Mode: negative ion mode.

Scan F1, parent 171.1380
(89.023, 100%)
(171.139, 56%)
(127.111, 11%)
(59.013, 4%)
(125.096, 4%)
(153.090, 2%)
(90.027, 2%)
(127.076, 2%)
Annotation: C10H19O2-; most likely C10H20O2 as [M-H]-. No structure assigned.

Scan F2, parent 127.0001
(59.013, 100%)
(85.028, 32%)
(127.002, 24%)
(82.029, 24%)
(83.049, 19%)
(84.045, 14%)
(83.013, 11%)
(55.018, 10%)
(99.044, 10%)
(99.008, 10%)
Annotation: Small ions: 59.013 C2H3O2-, 55.018 C3H3O-.

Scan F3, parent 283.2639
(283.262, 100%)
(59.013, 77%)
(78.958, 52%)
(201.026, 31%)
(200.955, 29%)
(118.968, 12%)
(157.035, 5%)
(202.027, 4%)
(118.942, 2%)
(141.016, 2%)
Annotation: C18H35O2-; most likely C18H36O2 as [M-H]-. No structure assigned.

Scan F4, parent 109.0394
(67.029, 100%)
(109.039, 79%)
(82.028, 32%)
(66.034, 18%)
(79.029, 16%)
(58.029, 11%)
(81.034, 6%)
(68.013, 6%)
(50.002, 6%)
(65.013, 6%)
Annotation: Best ion formula, uncertain: C5H5N2O-. The call may need more than this one scan. (p = 0.80).
Assigned peaks: 109.039 = precursor; 82.028 = C4H4NO- (HCN lost); 79.029 = C4H3N2- (CH2O lost); 68.013 = C3H2NO- (C2H3N lost); 67.029 = C3H3N2- (C2H2O lost); 66.034 = C4H4N- (HNCO lost); 65.013 = C3HN2- (C2H4O lost); 50.002 = C3N- (C2H5NO lost)

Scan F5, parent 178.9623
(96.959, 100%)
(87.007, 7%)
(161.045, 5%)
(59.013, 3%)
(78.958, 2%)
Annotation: Reads as salt cluster ion (C2H4O6SNa-). (p = 0.95).

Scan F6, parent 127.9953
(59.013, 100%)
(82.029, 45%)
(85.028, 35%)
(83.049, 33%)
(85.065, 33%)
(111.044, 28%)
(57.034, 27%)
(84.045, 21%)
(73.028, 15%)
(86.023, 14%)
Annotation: Small ions: 59.013 C2H3O2-.

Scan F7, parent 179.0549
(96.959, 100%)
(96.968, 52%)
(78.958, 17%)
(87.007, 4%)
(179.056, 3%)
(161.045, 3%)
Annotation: C6H11O6-; most likely C6H12O6 as [M-H]-. No structure assigned. Some main peaks are unassigned, so the spectrum may be mixed.

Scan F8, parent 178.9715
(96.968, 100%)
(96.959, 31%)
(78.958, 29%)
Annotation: Reads as salt cluster ion (C2H5O6PNa-). A better scan would help confirm this. (p = 0.93).

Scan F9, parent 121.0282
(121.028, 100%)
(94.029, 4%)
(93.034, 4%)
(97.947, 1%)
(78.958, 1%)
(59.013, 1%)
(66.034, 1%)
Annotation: C7H5O2-; most likely C7H6O2 as [M-H]-. No structure assigned.

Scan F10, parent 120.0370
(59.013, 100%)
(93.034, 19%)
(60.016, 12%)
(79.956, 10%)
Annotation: Best ion formula, uncertain: C4H7O4-. What was isolated is the M+1 isotope of that ion. (p = 0.89).

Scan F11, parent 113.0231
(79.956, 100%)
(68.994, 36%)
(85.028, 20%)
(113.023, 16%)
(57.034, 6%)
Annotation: Best ion formula, uncertain: C5H5O3-.

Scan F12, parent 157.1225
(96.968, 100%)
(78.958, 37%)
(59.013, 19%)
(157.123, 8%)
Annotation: C9H17O2-; most likely C9H18O2 as [M-H]-. No structure assigned. Some main peaks are unassigned, so the spectrum may be mixed.

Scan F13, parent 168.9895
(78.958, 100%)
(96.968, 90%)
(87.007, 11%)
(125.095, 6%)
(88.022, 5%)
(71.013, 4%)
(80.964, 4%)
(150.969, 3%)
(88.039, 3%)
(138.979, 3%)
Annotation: Likely Glyceraldehyde 3-phosphate, O=CC(O)COP(=O)(O)O (C3H7O6P, [M-H]-). (p = 0.79).
Assigned peaks: 96.968 = H2O4P- dihydrogen phosphate; 87.007 = C3H3O3- (H3O3P lost); 78.958 = O3P- metaphosphate; 71.013 = C3H3O2- (H3PO4 lost)
Possible structures for C3H7O6P [M-H]- (probability): Glyceraldehyde 3-phosphate, O=CC(O)COP(=O)(O)O 79%; 2-phosphonooxypropanoic acid, CC(OP(=O)(O)O)C(=O)O 3%; none of these 18%

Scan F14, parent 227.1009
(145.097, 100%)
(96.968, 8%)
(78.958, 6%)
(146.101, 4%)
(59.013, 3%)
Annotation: Tentative formulas, best first: C10H15N2O4- 0.17.

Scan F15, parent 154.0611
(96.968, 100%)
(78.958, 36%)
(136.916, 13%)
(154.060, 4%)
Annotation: Best ion formula, uncertain: C6H8N3O2-. The call may need more than this one scan. Some main peaks are unassigned, so the spectrum may be mixed.

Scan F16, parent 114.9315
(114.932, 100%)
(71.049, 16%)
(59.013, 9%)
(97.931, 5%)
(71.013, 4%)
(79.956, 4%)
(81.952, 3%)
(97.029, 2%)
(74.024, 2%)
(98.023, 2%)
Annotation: Unknown.

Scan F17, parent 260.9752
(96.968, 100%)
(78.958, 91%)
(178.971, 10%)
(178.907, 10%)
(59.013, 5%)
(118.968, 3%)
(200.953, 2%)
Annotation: Reads as inorganic or metal-containing ion. (p = 0.80).

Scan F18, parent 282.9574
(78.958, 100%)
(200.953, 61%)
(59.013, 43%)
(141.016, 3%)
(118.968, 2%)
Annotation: Reads as inorganic or metal-containing ion. (p = 0.80).

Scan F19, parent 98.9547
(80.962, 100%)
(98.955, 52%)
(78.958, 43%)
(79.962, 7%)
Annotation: Reads as inorganic or metal-containing ion. (p = 0.80).

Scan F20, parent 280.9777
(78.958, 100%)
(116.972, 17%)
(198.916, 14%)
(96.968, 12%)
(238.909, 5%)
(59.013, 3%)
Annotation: Reads as salt cluster ion (C6H9O6ClNa3-). A better scan would help confirm this. (p = 0.93).

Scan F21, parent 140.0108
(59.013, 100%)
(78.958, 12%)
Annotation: [M+Cl]- of C3H7NO3; best candidate, uncertain: SERINE, NC(CO)C(=O)O. This ion alone may not settle the call. (p = 0.54).
Assigned peaks: 78.958 = CClO2- (C2H7NO lost); 59.013 = C2H3O2- (CH4ClNO lost)

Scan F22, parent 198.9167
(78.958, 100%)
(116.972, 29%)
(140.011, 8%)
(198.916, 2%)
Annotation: Tentative formulas, best first: C4H5BrClO2- 0.21.

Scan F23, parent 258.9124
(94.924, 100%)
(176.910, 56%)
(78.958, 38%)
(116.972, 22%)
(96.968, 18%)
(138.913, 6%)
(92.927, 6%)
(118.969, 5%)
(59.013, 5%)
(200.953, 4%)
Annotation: Reads as inorganic or metal-containing ion. (p = 0.80).

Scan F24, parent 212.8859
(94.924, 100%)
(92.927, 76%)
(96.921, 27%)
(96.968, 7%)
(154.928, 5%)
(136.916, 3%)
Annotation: Reads as inorganic or metal-containing ion. (p = 0.80).

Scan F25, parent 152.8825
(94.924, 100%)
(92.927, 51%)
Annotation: Reads as inorganic or metal-containing ion. (p = 0.80).

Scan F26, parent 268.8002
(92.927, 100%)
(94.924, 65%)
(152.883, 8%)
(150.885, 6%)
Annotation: Reads as inorganic or metal-containing ion. (p = 0.80).

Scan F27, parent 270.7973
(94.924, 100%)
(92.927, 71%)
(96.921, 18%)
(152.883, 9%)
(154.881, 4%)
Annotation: Reads as inorganic or metal-containing ion. (p = 0.80).

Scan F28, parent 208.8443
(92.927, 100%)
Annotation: Reads as inorganic or metal-containing ion. A better scan would help confirm this. (p = 0.78).

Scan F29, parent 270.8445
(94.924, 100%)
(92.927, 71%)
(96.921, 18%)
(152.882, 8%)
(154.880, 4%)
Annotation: Reads as inorganic or metal-containing ion. (p = 0.80).

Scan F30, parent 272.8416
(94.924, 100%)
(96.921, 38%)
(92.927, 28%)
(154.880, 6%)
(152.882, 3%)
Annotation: Reads as inorganic or metal-containing ion. (p = 0.80).

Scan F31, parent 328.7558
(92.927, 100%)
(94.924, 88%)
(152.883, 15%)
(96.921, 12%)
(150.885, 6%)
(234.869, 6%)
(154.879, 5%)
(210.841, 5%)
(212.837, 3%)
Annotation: Reads as inorganic or metal-containing ion. (p = 0.80).

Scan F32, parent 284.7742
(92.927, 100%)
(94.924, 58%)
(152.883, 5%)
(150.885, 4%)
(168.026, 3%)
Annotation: Reads as inorganic or metal-containing ion. (p = 0.80).

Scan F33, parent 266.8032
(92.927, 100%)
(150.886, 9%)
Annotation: Reads as salt cluster ion (Cl5Na4-). (p = 0.96).

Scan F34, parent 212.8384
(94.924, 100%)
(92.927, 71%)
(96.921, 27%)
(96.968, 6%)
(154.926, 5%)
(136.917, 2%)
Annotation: Reads as inorganic or metal-containing ion. (p = 0.80).

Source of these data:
Study organism: Rattus norvegicus
Instrument: Thermo Q Exactive HF-X Orbitrap
Method: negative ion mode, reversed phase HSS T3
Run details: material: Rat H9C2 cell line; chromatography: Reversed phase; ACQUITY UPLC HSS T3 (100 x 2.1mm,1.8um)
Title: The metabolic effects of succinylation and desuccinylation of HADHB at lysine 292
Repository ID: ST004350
